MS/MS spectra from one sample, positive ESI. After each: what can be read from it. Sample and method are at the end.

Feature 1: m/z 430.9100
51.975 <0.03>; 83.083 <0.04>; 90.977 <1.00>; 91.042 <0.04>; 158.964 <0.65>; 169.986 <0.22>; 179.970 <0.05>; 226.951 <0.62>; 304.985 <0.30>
Likely inorganic or metal-containing ion. Estimated probability 0.80. It comes off at 0.3 min.

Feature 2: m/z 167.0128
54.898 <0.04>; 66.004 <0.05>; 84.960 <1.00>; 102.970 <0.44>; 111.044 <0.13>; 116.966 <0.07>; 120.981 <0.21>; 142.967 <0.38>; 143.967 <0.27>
Reads as calcium adduct ion (CaC5H7N2O2+). Estimated probability 0.71. It comes off at 0.2 min.

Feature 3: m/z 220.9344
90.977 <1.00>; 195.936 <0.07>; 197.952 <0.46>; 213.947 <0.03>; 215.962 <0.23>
Likely inorganic or metal-containing ion. Estimated probability 0.80. It comes off at 0.3 min.

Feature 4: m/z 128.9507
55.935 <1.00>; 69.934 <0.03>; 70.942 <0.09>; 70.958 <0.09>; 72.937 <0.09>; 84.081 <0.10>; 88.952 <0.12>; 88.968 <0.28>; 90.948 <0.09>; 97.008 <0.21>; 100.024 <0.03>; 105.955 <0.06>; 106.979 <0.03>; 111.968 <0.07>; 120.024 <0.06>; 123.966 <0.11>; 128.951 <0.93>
Likely inorganic or metal-containing ion. Estimated probability 0.80. It comes off at 0.1 min.

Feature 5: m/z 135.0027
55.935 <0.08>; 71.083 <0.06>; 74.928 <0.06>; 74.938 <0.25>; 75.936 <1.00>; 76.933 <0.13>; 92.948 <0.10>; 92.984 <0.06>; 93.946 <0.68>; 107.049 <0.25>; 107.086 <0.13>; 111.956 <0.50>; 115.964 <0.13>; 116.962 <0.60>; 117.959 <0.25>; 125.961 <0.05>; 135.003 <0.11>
Likely inorganic or metal-containing ion. Estimated probability 0.80. It comes off at 0.3 min.

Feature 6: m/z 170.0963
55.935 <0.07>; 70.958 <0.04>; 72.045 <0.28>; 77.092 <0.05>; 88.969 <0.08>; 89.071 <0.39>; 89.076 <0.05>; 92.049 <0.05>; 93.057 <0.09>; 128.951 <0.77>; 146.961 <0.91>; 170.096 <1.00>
Ion formula C12H12N+; adduct and structure open. Some main peaks are unassigned, so the spectrum may be mixed. It comes off at 0.2 min.

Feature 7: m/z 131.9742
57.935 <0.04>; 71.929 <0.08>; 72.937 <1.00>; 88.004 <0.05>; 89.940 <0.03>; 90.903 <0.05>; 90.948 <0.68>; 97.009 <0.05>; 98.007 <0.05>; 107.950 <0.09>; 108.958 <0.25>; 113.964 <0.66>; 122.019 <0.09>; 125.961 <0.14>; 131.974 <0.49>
Likely inorganic or metal-containing ion. Estimated probability 0.80. It comes off at 0.3 min.

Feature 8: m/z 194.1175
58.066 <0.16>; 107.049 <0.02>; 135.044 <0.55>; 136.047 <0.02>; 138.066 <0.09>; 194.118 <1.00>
Fragment formulas: 135.044 C8H7O2+, 107.049 C7H7O+, 58.066 C3H8N+. [M]+ of C11H16NO2; best candidate, uncertain: (4-carboxyphenyl)methyl-trimethylazanium, C[N+](C)(C)Cc1ccc(C(=O)O)cc1. Estimated probability 0.57. It comes off at 0.3 min.
Ranked candidates for C11H16NO2 [M]+: (4-carboxyphenyl)methyl-trimethylazanium, C[N+](C)(C)Cc1ccc(C(=O)O)cc1 0.57; (3-carboxyphenyl)methyl-trimethylazanium, C[N+](C)(C)Cc1cccc(C(=O)O)c1 0.06; none of these 0.37

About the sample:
Instrument: Q Exactive
Preparation in this study: Bile acid standards analysed by reverse-phase C18 UHPLC on a Thermo Q Exactive in positive electrospray mode with MS/MS; sulfadimethoxine internal standard.
Run type: standard
Method: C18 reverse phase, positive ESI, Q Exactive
Dataset: ONR Primary Bile acids
